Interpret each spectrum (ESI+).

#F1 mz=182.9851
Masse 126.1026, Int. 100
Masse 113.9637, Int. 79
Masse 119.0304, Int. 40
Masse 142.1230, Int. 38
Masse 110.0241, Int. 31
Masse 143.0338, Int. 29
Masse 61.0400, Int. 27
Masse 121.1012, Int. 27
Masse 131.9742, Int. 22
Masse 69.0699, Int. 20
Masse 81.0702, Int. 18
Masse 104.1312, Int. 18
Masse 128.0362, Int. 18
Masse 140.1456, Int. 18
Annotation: Unassigned. Eluted at 2.4 min.

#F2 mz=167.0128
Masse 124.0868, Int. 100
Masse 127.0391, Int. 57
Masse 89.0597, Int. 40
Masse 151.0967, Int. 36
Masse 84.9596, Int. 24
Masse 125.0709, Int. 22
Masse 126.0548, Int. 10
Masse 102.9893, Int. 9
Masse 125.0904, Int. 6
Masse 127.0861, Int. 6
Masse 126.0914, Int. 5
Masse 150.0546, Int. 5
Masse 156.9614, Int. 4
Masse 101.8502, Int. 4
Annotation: Unassigned. Eluted at 2.4 min.

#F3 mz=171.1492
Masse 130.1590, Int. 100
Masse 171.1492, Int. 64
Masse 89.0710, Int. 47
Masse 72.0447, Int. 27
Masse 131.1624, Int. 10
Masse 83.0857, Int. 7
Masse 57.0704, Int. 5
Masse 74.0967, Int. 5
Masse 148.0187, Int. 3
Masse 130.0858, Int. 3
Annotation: C9H19N2O+; most likely C9H18N2O as [M+H]+. No structure assigned. Eluted at 2.5 min.

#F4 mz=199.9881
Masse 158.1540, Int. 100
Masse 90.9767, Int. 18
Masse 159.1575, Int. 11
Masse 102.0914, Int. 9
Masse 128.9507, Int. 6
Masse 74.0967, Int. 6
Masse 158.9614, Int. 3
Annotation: Likely inorganic or metal-containing ion. Eluted at 2.4 min.

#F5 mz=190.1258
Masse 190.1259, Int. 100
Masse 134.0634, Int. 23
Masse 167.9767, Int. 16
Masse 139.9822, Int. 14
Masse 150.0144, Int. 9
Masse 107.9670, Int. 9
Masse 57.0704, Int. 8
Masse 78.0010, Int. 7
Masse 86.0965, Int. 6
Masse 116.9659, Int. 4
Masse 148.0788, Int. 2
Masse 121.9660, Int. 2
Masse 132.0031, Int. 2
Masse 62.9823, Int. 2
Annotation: Best ion formula, uncertain: C9H20NOS+. The call may need more than this one scan. Eluted at 2.5 min.

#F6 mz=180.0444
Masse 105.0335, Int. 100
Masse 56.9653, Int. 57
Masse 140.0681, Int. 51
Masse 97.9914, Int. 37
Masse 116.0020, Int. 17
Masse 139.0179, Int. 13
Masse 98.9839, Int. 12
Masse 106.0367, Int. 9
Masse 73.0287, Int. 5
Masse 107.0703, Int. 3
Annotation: Probably not a sample metabolite as such: calcium adduct ion, CaC6H10N3O+. A better scan would help confirm this. Eluted at 2.5 min.

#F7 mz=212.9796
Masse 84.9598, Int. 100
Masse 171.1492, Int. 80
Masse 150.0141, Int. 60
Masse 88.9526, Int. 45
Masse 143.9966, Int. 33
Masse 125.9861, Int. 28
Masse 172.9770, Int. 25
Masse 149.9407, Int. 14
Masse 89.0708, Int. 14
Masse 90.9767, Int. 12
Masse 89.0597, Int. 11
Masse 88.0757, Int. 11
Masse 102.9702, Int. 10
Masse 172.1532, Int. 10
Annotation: Likely inorganic or metal-containing ion. A better scan would help confirm this. Eluted at 2.4 min.

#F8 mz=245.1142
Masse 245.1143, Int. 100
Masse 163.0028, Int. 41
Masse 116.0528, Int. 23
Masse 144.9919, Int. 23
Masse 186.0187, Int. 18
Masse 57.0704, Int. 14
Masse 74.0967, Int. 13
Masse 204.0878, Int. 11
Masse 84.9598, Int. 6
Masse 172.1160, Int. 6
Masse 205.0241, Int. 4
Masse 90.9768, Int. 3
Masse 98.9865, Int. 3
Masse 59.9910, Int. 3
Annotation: Small ions: 74.0967 C4H12N+, 57.0704 C4H9+. Eluted at 2.5 min.

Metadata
Mass spectrometer: Q Exactive
Run type: blank
Method: C18 RP-UHPLC, Q Exactive, positive mode
Repository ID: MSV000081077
